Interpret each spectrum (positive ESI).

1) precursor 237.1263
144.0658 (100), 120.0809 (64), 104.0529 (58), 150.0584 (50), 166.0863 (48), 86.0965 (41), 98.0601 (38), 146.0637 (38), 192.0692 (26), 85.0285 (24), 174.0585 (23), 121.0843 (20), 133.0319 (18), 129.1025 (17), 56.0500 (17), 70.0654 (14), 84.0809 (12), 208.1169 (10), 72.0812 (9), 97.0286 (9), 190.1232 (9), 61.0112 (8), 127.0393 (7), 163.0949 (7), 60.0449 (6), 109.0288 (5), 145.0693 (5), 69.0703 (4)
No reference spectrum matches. Ranked ion formulas (unconfirmed): C9H21N2O3S+ (score 0.26, explains 83%). Losses from the precursor: C2H7N to 192.0692, C3H9NO2 to 146.0637. By mass alone: 129.1025 C6H13N2O+, 86.0965 C5H12N+, 84.0809 C5H10N+, 72.0812 C4H10N+, 70.0654 C4H8N+, 60.0449 C2H6NO+, 56.0500 C3H6N+. Observed at 67 s.

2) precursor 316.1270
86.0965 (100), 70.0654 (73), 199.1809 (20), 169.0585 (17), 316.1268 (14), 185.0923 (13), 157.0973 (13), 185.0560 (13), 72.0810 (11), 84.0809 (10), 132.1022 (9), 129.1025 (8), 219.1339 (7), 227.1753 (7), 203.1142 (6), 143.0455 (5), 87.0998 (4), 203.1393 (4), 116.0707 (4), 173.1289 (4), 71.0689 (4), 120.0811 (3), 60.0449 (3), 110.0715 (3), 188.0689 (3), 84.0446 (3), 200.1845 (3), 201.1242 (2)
Tentatively Ala-Gly-Phe, CC(N)C(=O)NCC(=O)NC(Cc1ccccc1)C(=O)O or a related isomer (C14H19N3O4, [M+Na]+). This ion alone may not settle the call. Confidence 0.51. Observed at 83 s.
Fragment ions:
  70.0654 C4H8N+
  72.0810 C4H10N+
  84.0809 C5H10N+
  86.0965 C5H12N+
  129.1025 C6H13N2O+
  132.1022 C6H14NO2+
  143.0455 C5H7N2O3+
  157.0973 C7H13N2O2+
  169.0585 C5H10N2NaO3+
  185.0560 C7H9N2O4+
  185.0923 C8H13N2O3+
  316.1268 C14H19N3NaO4+ precursor

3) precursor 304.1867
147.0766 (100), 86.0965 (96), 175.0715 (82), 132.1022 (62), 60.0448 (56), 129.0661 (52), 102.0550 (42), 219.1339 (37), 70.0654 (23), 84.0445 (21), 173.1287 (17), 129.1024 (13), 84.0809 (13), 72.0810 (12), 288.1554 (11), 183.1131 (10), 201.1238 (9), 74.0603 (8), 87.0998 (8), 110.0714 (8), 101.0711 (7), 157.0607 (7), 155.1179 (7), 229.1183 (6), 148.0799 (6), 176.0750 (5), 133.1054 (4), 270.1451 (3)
Ion C13H26N3O5+, likely [M+H]+ of C13H25N3O5; structure open. Confidence 0.79. Observed at 36 s.
Fragment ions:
  60.0448 C2H6NO+
  70.0654 C4H8N+
  72.0810 C4H10N+
  74.0603 C3H8NO+
  84.0445 C4H6NO+
  84.0809 C5H10N+
  86.0965 C5H12N+
  101.0711 C4H9N2O+
  102.0550 C4H8NO2+
  110.0714 C5H8N3+
  129.0661 C5H9N2O2+
  129.1024 C6H13N2O+
  132.1022 C6H14NO2+
  147.0766 C5H11N2O3+
  155.1179 C8H15N2O+
  157.0607 C6H9N2O3+
  173.1287 C8H17N2O2+
  175.0715 C6H11N2O4+
  183.1131 C9H15N2O2+
  201.1238 C9H17N2O3+
  219.1339 C9H19N2O4+ loss of C4H7NO
  229.1183 C10H17N2O4+ loss of C3H9NO
  288.1554 C12H22N3O5+ loss of CH4
Chance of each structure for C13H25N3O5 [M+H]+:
  0.10 Ala-Thr-Leu, CC(C)CC(NC(=O)C(NC(=O)C(C)N)C(C)O)C(=O)O
  0.09 Ala-Thr-Ile, CCC(C)C(NC(=O)C(NC(=O)C(C)N)C(C)O)C(=O)O
  0.04 CCC(N)C(=O)NC(CO)C(=O)NC(C(=O)O)C(C)CC (in silico)
  0.77 other

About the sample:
Species: Akkermansia muciniphila
Mass spectrometer: Q Exactive
Preparation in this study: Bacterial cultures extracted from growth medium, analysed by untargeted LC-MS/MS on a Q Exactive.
Strain: G000020225 | Akkermansia muciniphila ATCC BAA-835
Material: bacterial culture
Time: 72 h
Treatment: bile acids added
Project: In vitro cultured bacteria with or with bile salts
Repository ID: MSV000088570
